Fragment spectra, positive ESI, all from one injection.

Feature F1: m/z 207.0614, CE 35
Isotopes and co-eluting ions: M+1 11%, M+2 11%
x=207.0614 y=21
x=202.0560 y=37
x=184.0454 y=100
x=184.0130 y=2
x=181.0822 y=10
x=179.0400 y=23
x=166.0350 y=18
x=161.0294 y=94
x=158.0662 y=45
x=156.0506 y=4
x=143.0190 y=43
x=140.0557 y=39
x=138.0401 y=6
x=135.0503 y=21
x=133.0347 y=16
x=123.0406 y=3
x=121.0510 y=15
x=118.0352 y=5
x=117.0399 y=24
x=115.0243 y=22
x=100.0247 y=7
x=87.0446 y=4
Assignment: Reads as magnesium adduct ion (MgC8H11N2O3+). Estimated probability 0.54. Retention 410 s.

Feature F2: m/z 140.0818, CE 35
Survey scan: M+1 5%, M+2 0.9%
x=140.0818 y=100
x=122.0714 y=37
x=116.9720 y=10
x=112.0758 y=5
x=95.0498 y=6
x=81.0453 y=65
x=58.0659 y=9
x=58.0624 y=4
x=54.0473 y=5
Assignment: [M+H]+ of C6H9N3O, probably 4-Amino-5-hydroxymethyl-2-methylpyrimidine, Cc1ncc(CO)c(=N)[nH]1. Class: Diazines. Estimated probability 0.78. Retention 415 s.
Peak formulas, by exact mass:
  58.0659 = C3H8N+ (C3H2N2O lost)
  81.0453 = C4H5N2+ (C2H5NO lost)
  122.0714 = C6H8N3+ (H2O lost)
  140.0818 = precursor
Candidates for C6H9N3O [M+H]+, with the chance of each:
  4-Amino-5-hydroxymethyl-2-methylpyrimidine, Cc1ncc(CO)c(=N)[nH]1, p=78%
  not listed, p=22%

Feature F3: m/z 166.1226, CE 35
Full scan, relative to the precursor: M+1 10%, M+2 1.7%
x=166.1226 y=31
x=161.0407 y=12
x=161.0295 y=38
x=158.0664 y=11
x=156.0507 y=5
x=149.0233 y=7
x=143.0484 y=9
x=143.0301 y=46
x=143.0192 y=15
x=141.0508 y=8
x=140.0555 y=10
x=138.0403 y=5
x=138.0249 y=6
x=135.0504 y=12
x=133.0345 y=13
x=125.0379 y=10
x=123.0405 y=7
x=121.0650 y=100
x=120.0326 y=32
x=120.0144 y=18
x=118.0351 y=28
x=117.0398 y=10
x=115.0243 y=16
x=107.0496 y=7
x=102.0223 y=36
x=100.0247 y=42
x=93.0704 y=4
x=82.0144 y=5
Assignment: Best ion formula, uncertain: C10H16NO+. Much of the strong signal is not assigned to this ion. Retention 415 s.

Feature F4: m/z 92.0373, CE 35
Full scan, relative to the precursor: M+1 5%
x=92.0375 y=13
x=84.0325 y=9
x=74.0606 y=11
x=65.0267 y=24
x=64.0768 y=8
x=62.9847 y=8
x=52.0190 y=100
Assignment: Mass differences fit HCN to 65.0267. Retention 421 s.

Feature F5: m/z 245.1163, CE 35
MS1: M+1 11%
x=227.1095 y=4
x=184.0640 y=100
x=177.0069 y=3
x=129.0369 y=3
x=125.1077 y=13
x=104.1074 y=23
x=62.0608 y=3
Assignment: Low-mass fragments fit 125.1077 C7H13N2+, 104.1074 C5H14NO+. Often a marker: 104.1074 (choline); isomers are possible. Retention 433 s.

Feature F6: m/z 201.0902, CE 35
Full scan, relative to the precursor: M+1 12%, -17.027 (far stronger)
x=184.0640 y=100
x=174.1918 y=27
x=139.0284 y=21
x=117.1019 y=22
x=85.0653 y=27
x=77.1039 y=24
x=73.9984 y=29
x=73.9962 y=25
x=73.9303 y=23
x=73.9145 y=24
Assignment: Ion formula C5H17N2O4S+; adduct and structure open. Another ion of the same compound would help confirm this. Retention 441 s.

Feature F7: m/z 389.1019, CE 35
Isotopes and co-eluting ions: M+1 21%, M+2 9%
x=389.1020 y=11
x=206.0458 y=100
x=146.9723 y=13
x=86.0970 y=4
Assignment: Ion formula C10H26N2NaO8S2+; adduct and structure open. Another ion of the same compound would help confirm this. Retention 442 s.

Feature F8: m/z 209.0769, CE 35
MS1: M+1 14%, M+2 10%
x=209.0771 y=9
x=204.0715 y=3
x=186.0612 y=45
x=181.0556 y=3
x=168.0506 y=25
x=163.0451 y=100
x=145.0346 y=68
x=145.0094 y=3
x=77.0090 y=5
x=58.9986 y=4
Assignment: Reads as magnesium adduct ion (MgC8H13N2O3+). Estimated probability 0.80. Retention 444 s.

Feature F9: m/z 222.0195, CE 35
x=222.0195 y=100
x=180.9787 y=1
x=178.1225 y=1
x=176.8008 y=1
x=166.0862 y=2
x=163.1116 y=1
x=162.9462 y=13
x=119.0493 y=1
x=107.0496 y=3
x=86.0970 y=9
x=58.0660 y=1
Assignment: [M+K]+ of C5H13NO4S, probably choline sulfate, C[N+](C)(C)CCOS(=O)(=O)[O-]. Estimated probability 0.77. Retention 451 s.
Peak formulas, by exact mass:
  58.0660 = C3H8N+ dimethyliminium
  86.0970 = C5H12N+ (HKO4S lost)
  162.9462 = C2H4KO4S+ (C3H9N lost)
  222.0195 = precursor
Candidates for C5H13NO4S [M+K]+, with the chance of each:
  choline sulfate, C[N+](C)(C)CCOS(=O)(=O)[O-], p=77%
  not listed, p=23%

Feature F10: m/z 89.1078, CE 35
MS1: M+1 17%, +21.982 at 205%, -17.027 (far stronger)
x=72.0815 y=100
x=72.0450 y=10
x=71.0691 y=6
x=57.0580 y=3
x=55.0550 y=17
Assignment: Mass differences fit NH3 to 72.0815. Low-mass fragments fit 72.0815 C4H10N+. Retention 463 s.

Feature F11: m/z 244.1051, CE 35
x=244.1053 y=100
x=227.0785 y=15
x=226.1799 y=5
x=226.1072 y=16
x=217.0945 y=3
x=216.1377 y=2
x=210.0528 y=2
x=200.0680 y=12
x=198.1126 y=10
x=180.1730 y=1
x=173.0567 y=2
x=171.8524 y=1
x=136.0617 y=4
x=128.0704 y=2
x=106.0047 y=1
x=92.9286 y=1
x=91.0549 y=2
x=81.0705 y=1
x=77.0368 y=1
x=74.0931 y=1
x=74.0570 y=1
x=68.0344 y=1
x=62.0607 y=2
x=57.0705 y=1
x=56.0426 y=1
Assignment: Mass differences fit NH3 to 227.0785, HCN to 217.0945. Low-mass fragments fit 173.0567 C6H9N2O4+, 136.0617 C5H6N5+, 91.0549 C7H7+, 81.0705 C6H9+, 62.0607 C2H8NO+, 57.0705 C4H9+. Often a marker: 136.0617 (protonated adenine); isomers are possible. Retention 473 s.

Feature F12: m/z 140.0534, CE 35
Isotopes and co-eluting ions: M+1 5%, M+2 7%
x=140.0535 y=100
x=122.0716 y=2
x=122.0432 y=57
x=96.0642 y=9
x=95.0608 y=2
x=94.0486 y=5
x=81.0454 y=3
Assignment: Mass differences fit H2O to 122.0432, CO2 to 96.0642. Retention 475 s.

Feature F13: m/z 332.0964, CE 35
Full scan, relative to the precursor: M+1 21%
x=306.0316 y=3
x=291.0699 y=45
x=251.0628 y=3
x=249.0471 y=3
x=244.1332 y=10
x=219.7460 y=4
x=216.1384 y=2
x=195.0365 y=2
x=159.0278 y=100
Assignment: Best ion formula, uncertain: C12H15N5NaO5+. Another ion of the same compound would help confirm this. Estimated probability 0.78. Retention 479 s.
Peak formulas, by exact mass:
  291.0699 = C10H12N4NaO5+ (C2H3N lost)

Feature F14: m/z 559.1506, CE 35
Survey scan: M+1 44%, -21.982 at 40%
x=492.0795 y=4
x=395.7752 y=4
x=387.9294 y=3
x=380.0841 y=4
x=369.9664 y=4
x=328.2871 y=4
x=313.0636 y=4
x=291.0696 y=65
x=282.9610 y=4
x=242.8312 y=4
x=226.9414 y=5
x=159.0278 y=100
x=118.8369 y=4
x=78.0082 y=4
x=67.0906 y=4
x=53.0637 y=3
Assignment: Best ion formula, uncertain: C20H24N8NaO10+. Another ion of the same compound would help confirm this. Estimated probability 0.61. Retention 489 s.
Peak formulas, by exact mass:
  313.0636 = C7H13N4O10+
  380.0841 = C14H14N5O8+ (C6H10N3NaO2 lost)

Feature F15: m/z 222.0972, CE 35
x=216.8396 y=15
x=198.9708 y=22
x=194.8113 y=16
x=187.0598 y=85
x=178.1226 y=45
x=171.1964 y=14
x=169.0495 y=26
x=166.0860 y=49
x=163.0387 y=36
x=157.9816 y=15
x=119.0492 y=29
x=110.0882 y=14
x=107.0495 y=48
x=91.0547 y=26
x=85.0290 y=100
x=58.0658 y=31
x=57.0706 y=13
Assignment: Best ion formula, uncertain: C8H16NO6+. Estimated probability 0.55. Retention 490 s.
Peak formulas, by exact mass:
  57.0706 = C4H9+ (C4H7NO6 lost)
  58.0658 = C3H8N+ (C5H8O6 lost)
  85.0290 = C4H5O2+ (C4H11NO4 lost)
  91.0547 = C7H7+ (CH9NO6 lost)
  107.0495 = C7H7O+ (CH9NO5 lost)
  169.0495 = C8H9O4+ (2 H2O + NH3 lost)
  187.0598 = C8H11O5+ (H2O + NH3 lost)

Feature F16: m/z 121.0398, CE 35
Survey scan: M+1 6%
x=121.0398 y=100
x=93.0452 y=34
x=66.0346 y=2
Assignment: Ion formula C6H5N2O+; adduct and structure open. Estimated probability 1.00. Retention 490 s.
Peak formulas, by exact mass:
  66.0346 = C4H4N+ (C2HNO lost)
  93.0452 = C5H5N2+ (CO lost)
  121.0398 = precursor
Candidates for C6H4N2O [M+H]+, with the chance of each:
  2-formylpyrrole-1-carbonitrile, N#Cn1cccc1C=O, p=4%
  pyrrolo[1,2-a]imidazol-5-one, O=C1C=Cc2nccn21, p=4%
  5-formyl-1H-pyrrole-2-carbonitrile, N#Cc1ccc(C=O)[nH]1, p=4%
  not listed, p=88%

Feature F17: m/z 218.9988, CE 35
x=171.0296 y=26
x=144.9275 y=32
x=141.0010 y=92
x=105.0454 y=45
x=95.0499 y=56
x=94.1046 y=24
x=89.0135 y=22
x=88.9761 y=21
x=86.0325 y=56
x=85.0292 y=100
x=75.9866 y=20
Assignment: No confident match or formula. Retention 498 s.

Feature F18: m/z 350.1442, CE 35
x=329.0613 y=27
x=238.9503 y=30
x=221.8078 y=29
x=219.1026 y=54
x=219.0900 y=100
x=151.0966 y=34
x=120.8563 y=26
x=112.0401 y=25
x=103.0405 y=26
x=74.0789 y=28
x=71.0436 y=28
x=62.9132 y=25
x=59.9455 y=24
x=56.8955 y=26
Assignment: Low-mass fragments fit 112.0401 C5H6NO2+. Formula candidates: C14H24NO9+, score 0.15. Retention 501 s.

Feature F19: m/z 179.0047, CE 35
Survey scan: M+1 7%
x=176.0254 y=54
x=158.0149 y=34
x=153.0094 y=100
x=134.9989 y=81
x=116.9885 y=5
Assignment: Reads as calcium adduct ion (CaC10H5N+). Estimated probability 0.52. Retention 517 s.

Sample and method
Acquired on: Q Exactive
Study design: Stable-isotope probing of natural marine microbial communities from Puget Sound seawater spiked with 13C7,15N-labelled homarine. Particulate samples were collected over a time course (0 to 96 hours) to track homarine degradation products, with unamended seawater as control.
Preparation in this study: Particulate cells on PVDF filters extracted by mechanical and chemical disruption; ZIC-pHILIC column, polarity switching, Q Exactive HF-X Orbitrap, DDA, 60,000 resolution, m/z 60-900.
This injection: material: standard mix of compounds in water; method: HILIC positive mode DDA; run type: standard; sample source: Standards
Data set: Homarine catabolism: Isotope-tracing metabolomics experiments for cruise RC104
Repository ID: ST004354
